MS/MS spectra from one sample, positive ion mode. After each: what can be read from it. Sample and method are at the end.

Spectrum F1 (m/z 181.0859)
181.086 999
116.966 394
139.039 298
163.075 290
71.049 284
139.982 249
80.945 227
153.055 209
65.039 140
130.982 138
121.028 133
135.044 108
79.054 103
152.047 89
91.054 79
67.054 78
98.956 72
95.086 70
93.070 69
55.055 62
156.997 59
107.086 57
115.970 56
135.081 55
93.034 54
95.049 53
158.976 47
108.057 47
Likely formula C10H12O3 ([M+H]+, ion C10H13O3+). (p = 0.79).
Ranked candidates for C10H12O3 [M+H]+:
34% 1-(2,4-Dihydroxyphenyl)-1-butanone, CCCC(=O)c1ccc(O)cc1O
7% Fusarpyrone A, CC=C(C)c1ccc(CO)c(=O)o1
59% not listed
Fragment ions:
181.086 = precursor
163.075 = C10H11O2+
153.055 = C8H9O3+
152.047 = C8H8O3+•
139.039 = C7H7O3+
135.081 = C9H11O+
135.044 = C8H7O2+
121.028 = C7H5O2+
108.057 = C7H8O+•
107.086 = C8H11+
95.086 = C7H11+
95.049 = C6H7O+
93.070 = C7H9+
93.034 = C6H5O+
91.054 = C7H7+
79.054 = C6H7+
71.049 = C4H7O+
67.054 = C5H7+
65.039 = C5H5+
55.055 = C4H7+

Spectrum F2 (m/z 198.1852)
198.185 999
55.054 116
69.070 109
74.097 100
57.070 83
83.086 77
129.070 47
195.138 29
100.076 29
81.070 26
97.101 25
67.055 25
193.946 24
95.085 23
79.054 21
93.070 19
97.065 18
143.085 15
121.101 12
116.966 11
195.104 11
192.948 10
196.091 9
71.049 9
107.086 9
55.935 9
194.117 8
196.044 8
[M+H]+ of C12H23NO, probably Azacyclotridecan-2-one, O=C1CCCCCCCCCCCN1. (p = 0.73).
Ranked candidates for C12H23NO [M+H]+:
73% Azacyclotridecan-2-one, O=C1CCCCCCCCCCCN1
27% not listed
Fragment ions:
198.185 = precursor
121.101 = C9H13+
107.086 = C8H11+
100.076 = C5H10NO+
97.101 = C7H13+
97.065 = C6H9O+
95.085 = C7H11+
93.070 = C7H9+
83.086 = C6H11+
81.070 = C6H9+
79.054 = C6H7+
74.097 = C4H12N+
71.049 = C4H7O+
69.070 = C5H9+
67.055 = C5H7+
57.070 = C4H9+
55.054 = C4H7+

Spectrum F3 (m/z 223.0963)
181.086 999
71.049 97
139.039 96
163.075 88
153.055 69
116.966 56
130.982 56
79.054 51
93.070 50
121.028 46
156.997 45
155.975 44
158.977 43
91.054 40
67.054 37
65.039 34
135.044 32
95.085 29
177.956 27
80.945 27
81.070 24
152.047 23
Composition C12H15O4+; not identified further. (p = 1.00).
Ranked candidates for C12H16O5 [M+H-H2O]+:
30% CMPF, CCCc1oc(CCC(=O)O)c(C(=O)O)c1C
70% not listed
Fragment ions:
181.086 = C10H13O3+
163.075 = C10H11O2+
153.055 = C8H9O3+
139.039 = C7H7O3+
121.028 = C7H5O2+
93.070 = C7H9+
79.054 = C6H7+
71.049 = C4H7O+

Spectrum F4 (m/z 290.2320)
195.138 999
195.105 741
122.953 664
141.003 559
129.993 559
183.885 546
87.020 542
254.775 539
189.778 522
Ion formula probably C15H32NO4+. Much of the strong signal is not assigned to this ion.

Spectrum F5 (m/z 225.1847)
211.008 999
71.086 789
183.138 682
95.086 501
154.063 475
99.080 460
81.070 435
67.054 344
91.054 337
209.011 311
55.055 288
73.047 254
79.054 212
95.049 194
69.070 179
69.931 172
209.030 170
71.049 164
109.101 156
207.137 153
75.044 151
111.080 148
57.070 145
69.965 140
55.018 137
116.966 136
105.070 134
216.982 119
Composition C14H25O2+; not identified further. (p = 1.00).
Fragment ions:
183.138 = C11H19O2+
111.080 = C7H11O+
109.101 = C8H13+
105.070 = C8H9+
99.080 = C6H11O+
95.086 = C7H11+
95.049 = C6H7O+
91.054 = C7H7+
81.070 = C6H9+
79.054 = C6H7+
75.044 = C3H7O2+
71.086 = C5H11+
71.049 = C4H7O+
69.070 = C5H9+
67.054 = C5H7+
57.070 = C4H9+
55.055 = C4H7+
55.018 = C3H3O+

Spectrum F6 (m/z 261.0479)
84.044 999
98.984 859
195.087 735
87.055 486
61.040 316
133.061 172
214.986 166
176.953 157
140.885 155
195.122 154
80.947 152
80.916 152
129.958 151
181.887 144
Small ions: 87.055 C3H7N2O+, 84.044 C4H6NO+. Commonly read as 84.044 (glutamate or glutamine fragment), though other structures fit.

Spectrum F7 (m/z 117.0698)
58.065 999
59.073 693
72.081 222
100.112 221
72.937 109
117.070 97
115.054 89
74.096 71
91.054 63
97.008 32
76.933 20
Ion formula probably C9H9+. The call may need more than this one scan. Much of the strong signal is not assigned to this ion.

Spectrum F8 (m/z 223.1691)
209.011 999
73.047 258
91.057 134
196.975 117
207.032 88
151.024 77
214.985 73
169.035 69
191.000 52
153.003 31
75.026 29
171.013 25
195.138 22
Ion formula probably C14H23O2+. The call may need more than this one scan. Much of the strong signal is not assigned to this ion.
